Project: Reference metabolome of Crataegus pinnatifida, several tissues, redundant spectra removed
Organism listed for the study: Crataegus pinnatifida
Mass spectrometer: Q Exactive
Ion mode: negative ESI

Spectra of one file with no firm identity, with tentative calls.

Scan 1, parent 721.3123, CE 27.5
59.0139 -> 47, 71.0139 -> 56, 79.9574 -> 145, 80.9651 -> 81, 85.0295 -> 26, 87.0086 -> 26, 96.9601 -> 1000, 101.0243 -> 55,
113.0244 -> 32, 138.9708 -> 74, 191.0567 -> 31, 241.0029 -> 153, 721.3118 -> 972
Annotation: Low-mass fragments fit 101.0243 C4H5O3-, 71.0139 C3H3O2-. Ranked ion formulas (unconfirmed): C33H53O15S-, score 0.26.

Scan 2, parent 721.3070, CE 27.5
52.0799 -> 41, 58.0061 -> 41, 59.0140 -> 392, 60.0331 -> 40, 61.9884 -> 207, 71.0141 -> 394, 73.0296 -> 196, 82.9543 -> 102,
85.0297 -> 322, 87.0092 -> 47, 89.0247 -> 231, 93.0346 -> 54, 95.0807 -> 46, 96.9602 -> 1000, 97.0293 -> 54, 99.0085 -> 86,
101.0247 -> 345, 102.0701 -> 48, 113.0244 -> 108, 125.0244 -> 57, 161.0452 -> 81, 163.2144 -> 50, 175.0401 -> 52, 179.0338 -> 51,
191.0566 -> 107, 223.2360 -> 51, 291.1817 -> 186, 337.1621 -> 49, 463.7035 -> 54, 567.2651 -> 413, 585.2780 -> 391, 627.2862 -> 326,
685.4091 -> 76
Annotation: Ion formula probably C36H49O15-. Confidence 0.80.
Fragment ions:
  567.2651 C25H43O14-
  291.1817 C14H27O6-
  191.0566 C7H11O6-
  175.0401 C10H7O3-
  161.0452 C6H9O5-
  125.0244 C6H5O3-
  113.0244 C5H5O3-
  101.0247 C4H5O3-
  99.0085 C4H3O3-
  97.0293 C5H5O2-
  93.0346 C6H5O-
  89.0247 C3H5O3-
  87.0092 C3H3O3-
  85.0297 C4H5O2-
  73.0296 C3H5O2-
  71.0141 C3H3O2-
  59.0140 C2H3O2-

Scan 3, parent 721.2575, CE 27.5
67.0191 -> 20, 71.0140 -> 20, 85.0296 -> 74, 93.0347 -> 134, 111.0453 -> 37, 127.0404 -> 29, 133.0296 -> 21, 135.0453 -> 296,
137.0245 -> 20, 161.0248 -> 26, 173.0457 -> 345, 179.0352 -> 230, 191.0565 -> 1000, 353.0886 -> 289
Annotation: Ranked ion formulas (unconfirmed): C31H45O19-, score 0.53. If C31H45O19-: assigned ions: 353.0886 C16H17O9-, 191.0565 C7H11O6-, 179.0352 C9H7O4-, 173.0457 C7H9O5-, 135.0453 C8H7O2-, 93.0347 C6H5O-, 85.0296 C4H5O2-.

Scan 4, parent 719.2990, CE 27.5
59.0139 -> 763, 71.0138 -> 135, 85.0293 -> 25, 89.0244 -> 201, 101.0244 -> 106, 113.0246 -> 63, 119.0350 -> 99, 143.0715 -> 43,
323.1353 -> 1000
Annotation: Low-mass fragments fit 119.0350 C4H7O4-, 113.0246 C5H5O3-, 101.0244 C4H5O3-, 89.0244 C3H5O3-, 71.0138 C3H3O2-, 59.0139 C2H3O2-.

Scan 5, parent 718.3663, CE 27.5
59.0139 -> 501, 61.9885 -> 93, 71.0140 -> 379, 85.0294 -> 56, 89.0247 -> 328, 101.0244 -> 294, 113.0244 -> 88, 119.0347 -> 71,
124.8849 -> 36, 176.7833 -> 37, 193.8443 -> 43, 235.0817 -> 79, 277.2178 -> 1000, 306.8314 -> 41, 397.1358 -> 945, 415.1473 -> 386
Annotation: Ranked ion formulas (unconfirmed): C34H56NO15-, score 0.57. If C34H56NO15-: assigned ions: 415.1473 C15H27O13-, 397.1358 C15H25O12-, 277.2178 C18H29O2-, 235.0817 C9H15O7-, 119.0347 C4H7O4-, 113.0244 C5H5O3-, 101.0244 C4H5O3-, 89.0247 C3H5O3-, 85.0294 C4H5O2-, 71.0140 C3H3O2-, 59.0139 C2H3O2-.

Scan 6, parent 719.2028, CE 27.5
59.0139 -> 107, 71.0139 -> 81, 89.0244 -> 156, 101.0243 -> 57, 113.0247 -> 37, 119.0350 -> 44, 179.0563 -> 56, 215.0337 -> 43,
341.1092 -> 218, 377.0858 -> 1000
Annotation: Low-mass fragments fit 101.0243 C4H5O3-, 89.0244 C3H5O3-, 71.0139 C3H3O2-, 59.0139 C2H3O2-. Ranked ion formulas (unconfirmed): C24H40N4O19P-, score 0.22.

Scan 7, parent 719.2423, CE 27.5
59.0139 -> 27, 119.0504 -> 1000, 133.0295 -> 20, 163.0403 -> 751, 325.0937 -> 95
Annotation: Ranked ion formulas (unconfirmed): C31H43O19-, score 0.51. If C31H43O19-: assigned ions: 325.0937 C15H17O8-, 163.0403 C9H7O3-, 119.0504 C8H7O-.

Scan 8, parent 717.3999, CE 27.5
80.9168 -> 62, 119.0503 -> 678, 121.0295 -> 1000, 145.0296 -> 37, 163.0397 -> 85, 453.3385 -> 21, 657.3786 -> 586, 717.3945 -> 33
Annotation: Precursor loses C2H4O2 to 657.3786. Ranked ion formulas (unconfirmed): C43H57O9-, score 0.77. The first would be C43H58O9 as [M-H]-. If C43H57O9-: fragments: 657.3786 C41H53O7-, 163.0397 C9H7O3-, 121.0295 C7H5O2-, 119.0503 C8H7O-.
